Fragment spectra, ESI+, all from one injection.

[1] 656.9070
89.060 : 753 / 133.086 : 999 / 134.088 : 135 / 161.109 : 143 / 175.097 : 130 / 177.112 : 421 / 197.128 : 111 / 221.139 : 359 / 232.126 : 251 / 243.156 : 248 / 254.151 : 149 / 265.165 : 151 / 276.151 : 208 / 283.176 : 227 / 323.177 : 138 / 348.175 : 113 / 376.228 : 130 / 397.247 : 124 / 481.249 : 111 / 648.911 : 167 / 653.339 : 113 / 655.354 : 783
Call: Low-mass fragments fit 133.086 C6H13O3+, 89.060 C4H9O2+. No formula scored well. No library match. Retention 3.7 min.

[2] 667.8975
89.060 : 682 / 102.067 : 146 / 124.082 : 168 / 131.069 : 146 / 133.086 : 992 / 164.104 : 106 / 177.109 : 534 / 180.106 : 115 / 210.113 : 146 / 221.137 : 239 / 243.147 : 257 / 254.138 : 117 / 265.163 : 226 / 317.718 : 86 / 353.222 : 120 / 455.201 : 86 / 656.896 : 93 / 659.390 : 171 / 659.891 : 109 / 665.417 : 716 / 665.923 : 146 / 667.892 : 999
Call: Low-mass fragments fit 133.086 C6H13O3+, 89.060 C4H9O2+. No formula scored well. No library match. Retention 3.7 min.

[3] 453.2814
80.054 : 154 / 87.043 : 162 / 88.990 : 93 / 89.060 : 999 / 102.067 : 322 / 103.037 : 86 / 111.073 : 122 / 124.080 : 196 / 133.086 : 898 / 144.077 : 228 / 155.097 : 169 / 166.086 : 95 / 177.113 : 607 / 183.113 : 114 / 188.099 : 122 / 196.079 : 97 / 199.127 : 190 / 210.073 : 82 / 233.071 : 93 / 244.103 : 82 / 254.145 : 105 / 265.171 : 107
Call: Low-mass fragments fit 133.086 C6H13O3+, 89.060 C4H9O2+, 87.043 C4H7O2+. No formula scored well. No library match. Retention 3.7 min.

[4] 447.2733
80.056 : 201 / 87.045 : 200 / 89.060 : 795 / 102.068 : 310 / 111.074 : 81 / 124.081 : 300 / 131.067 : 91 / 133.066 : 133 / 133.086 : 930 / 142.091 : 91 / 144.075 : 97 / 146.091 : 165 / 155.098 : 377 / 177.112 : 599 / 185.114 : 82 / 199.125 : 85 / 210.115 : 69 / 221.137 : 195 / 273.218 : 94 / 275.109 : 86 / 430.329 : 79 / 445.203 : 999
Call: Tentative composition C26H39O6+. This scan alone may not settle the call. (p = 0.77). Retention 3.7 min.
Annotated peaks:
  87.045 = C4H7O2+

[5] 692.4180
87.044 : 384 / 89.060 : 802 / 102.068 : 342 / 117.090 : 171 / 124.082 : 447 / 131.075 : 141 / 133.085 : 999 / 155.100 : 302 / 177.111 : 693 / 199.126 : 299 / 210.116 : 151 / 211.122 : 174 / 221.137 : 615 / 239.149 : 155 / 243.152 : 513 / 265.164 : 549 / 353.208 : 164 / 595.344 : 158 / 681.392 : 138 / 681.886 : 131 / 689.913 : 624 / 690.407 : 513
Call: Tentative composition C34H62NO13+. This scan alone may not settle the call. (p = 0.81). Retention 3.7 min.
Annotated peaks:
  87.044 = C4H7O2+
  89.060 = C4H9O2+
  117.090 = C6H13O2+
  133.085 = C6H13O3+
  177.111 = C8H17O4+
  221.137 = C10H21O5+
  239.149 = C10H23O6+
  265.164 = C12H25O6+
  353.208 = C23H29O3+
  595.344 = C32H51O10+ (loss of C2H11NO3)

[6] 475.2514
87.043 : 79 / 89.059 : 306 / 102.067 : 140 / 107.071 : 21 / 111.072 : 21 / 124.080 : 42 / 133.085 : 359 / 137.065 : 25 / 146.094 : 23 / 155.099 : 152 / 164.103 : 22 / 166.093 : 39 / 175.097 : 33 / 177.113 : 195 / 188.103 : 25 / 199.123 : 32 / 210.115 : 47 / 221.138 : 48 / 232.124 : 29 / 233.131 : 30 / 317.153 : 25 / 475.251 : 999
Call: C21H40NaO10+; most likely C21H40O10 as [M+Na]+. No structure assigned. Another ion of the same compound would help confirm this. (p = 0.84). Retention 3.8 min.
Annotated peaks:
  89.059 = C4H9O2+
  107.071 = C4H11O3+
  133.085 = C6H13O3+
  175.097 = C8H15O4+
  221.138 = C10H21O5+
  233.131 = C18H17+
  475.251 = C21H40NaO10+ (precursor)

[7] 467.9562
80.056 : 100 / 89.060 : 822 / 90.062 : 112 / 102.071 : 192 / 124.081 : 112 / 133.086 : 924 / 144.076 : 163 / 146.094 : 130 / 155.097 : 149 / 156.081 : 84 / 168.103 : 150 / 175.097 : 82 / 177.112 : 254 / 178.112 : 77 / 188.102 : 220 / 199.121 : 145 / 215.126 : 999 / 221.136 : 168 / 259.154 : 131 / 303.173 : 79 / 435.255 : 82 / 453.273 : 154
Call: Low-mass fragments fit 156.081 C11H10N+, 89.060 C4H9O2+. No formula scored well. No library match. Retention 3.8 min.

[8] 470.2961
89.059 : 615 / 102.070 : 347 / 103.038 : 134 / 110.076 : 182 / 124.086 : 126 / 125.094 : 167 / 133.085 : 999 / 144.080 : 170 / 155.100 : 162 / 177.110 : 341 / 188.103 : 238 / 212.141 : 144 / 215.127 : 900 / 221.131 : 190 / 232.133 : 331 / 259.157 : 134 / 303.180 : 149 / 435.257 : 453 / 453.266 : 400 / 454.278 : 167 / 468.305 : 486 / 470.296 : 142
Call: Tentative composition C21H44NO10+. (p = 0.81). Retention 3.8 min.
Annotated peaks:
  89.059 = C4H9O2+
  103.038 = C4H7O3+
  133.085 = C6H13O3+
  215.127 = C11H19O4+
  221.131 = C17H17+
  232.133 = C14H18NO2+
  435.257 = C21H39O9+ (loss of H2O + NH3)
  453.266 = C21H41O10+ (loss of NH3)
  470.296 = C21H44NO10+ (precursor)

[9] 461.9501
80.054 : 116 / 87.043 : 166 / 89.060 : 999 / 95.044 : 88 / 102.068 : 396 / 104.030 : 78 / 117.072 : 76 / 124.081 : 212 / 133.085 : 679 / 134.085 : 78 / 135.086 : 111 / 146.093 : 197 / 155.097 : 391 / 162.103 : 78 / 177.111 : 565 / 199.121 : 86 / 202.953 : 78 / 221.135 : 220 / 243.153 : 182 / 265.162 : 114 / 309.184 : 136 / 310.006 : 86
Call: Low-mass fragments fit 89.060 C4H9O2+. No formula scored well. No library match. Retention 3.8 min.

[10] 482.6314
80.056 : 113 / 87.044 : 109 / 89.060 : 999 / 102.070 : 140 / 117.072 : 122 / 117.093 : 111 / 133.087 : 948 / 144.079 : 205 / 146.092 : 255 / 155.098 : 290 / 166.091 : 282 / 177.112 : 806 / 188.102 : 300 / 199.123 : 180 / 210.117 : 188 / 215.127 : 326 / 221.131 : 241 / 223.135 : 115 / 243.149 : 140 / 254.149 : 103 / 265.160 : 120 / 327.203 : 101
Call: Low-mass fragments fit 89.060 C4H9O2+, 87.044 C4H7O2+. No formula scored well. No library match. Retention 3.8 min.

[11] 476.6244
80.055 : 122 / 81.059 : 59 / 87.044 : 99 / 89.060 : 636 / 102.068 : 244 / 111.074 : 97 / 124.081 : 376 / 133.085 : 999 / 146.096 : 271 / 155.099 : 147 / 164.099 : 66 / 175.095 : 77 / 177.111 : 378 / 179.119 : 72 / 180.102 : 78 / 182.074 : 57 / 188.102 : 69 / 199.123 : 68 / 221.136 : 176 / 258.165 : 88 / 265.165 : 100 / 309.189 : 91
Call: Low-mass fragments fit 146.096 C10H12N+, 89.060 C4H9O2+, 87.044 C4H7O2+. No formula scored well. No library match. Retention 3.8 min.

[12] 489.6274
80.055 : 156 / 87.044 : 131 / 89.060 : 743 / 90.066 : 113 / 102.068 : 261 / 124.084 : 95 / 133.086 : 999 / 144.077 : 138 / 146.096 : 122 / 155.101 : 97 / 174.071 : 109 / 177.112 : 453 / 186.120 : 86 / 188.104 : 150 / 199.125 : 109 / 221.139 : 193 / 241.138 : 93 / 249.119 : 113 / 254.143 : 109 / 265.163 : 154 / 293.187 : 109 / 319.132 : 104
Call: Low-mass fragments fit 146.096 C10H12N+, 89.060 C4H9O2+, 87.044 C4H7O2+. No formula scored well. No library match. Retention 3.8 min.

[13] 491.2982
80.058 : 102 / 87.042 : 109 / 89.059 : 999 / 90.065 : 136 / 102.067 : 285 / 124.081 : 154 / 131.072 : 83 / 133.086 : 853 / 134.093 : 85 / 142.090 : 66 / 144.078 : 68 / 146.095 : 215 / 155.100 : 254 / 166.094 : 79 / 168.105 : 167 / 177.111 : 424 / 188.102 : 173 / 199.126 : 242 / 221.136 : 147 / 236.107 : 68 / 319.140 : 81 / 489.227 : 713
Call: Tentative composition C28H43O7+. This scan alone may not settle the call. (p = 0.73). Retention 3.8 min.

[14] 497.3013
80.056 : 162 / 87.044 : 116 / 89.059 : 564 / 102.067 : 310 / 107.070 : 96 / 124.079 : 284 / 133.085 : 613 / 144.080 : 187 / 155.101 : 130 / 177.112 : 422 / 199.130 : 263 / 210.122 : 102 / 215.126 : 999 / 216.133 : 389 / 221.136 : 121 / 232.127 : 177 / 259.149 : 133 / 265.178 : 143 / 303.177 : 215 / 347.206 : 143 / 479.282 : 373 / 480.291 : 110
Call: Low-mass fragments fit 144.080 C10H10N+, 107.070 C4H11O3+, 89.059 C4H9O2+, 87.044 C4H7O2+. No formula scored well. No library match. Retention 3.8 min.

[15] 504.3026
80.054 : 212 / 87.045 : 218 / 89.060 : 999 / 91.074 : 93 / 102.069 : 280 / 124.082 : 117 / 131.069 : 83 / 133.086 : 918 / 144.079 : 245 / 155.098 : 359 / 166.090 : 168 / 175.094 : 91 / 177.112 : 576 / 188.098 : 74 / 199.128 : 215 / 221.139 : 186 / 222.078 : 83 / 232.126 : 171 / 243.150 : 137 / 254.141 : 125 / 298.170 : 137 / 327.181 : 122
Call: Composition C21H46NO12+; not identified further. This scan alone may not settle the call. (p = 0.91). Retention 3.8 min.
Annotated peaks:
  89.060 = C4H9O2+
  133.086 = C6H13O3+
  177.112 = C8H17O4+
  221.139 = C13H19NO2+•

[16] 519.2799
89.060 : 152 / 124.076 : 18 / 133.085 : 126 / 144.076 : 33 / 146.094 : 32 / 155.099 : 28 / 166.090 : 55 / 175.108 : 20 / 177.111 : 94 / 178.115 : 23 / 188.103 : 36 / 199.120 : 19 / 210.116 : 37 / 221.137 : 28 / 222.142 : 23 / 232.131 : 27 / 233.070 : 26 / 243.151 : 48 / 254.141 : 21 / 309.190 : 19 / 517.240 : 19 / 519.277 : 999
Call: C25H43O11+; most likely C25H42O11 as [M+H]+. No structure assigned. This scan alone may not settle the call. (p = 0.71). Retention 3.8 min.
Annotated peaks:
  89.060 = C4H9O2+
  133.085 = C6H13O3+
  177.111 = C8H17O4+
  221.137 = C10H21O5+
  309.190 = C14H29O7+
  519.277 = C25H43O11+ (precursor)
Possible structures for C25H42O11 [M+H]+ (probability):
  O=Cc1ccc(OCCOCCOCCOCCOCCOCCOCCOCCOCCO)cc1, p=17%
  something else, p=83%

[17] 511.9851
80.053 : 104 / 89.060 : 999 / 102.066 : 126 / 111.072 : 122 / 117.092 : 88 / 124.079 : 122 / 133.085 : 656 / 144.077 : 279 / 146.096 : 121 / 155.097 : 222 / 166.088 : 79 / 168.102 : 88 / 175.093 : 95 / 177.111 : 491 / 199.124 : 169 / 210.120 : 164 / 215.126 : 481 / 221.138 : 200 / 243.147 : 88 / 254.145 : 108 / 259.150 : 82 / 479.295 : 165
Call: Low-mass fragments fit 146.096 C10H12N+, 102.066 C3H8N3O+, 89.060 C4H9O2+. No formula scored well. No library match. Retention 3.8 min.

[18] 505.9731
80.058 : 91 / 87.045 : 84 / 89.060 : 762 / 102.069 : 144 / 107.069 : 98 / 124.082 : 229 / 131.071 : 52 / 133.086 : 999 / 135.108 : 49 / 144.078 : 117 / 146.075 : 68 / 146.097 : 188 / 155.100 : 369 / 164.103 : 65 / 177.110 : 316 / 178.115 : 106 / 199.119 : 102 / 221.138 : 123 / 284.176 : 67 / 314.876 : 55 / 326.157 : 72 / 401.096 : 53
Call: Low-mass fragments fit 146.097 C10H12N+, 89.060 C4H9O2+. No formula scored well. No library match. Retention 3.8 min.

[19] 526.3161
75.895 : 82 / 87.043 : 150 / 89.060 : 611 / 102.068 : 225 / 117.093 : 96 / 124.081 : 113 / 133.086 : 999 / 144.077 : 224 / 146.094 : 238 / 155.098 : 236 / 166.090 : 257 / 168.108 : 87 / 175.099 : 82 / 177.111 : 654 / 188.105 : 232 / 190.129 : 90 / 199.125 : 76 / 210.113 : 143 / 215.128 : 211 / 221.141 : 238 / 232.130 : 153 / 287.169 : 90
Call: Low-mass fragments fit 133.086 C6H13O3+, 89.060 C4H9O2+, 87.043 C4H7O2+. No formula scored well. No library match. Retention 3.8 min.

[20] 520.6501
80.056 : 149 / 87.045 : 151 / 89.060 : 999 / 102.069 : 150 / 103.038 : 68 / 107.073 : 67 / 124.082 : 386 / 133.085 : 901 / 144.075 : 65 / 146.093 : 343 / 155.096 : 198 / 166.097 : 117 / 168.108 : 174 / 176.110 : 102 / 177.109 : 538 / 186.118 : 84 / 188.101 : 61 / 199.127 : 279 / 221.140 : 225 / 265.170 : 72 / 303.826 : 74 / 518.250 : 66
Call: Low-mass fragments fit 166.097 C8H12N3O+, 103.038 C4H7O3+, 89.060 C4H9O2+. No formula scored well. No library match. Retention 3.8 min.

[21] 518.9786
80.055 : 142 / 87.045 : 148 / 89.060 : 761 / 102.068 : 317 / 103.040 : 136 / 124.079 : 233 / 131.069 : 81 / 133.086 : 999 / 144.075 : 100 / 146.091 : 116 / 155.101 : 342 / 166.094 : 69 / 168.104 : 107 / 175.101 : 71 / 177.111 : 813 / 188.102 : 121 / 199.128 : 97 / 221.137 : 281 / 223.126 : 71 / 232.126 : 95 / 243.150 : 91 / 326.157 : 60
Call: Low-mass fragments fit 146.091 C5H12N3O2+, 133.086 C6H13O3+, 103.040 C4H7O3+, 89.060 C4H9O2+, 87.045 C4H7O2+. No formula scored well. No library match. Retention 3.8 min.

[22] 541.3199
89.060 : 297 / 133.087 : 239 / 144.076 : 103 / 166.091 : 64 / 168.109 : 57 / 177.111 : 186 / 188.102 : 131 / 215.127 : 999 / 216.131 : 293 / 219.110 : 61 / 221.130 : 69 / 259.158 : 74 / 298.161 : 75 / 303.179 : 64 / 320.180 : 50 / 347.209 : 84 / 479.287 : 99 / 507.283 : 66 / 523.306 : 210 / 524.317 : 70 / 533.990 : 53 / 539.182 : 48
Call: C25H49O12+; most likely C25H48O12 as [M+H]+. No structure assigned. This scan alone may not settle the call. (p = 0.87). Retention 3.8 min.
Annotated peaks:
  89.060 = C4H9O2+
  177.111 = C8H17O4+
  215.127 = C11H19O4+
  303.179 = C15H27O6+
  479.287 = C23H43O10+ (loss of C2H6O2)
Possible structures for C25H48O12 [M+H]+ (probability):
  O=C(O)CCCCCCCC(=O)OCCOCCOCCOCCOCCOCCOCCOCCO (in silico), p=15%
  something else, p=85%

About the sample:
Species: Homo sapiens
Mass spectrometer: maXis
Study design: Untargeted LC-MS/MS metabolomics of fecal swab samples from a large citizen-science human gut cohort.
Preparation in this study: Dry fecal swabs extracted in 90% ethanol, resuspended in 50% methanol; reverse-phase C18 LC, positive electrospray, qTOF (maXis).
This injection: clinical group: unhealthy (not otherwise specified); extract: 90% ethanol, resuspended in 50% methanol; material: feces
Project: AmericanGut3K dataset
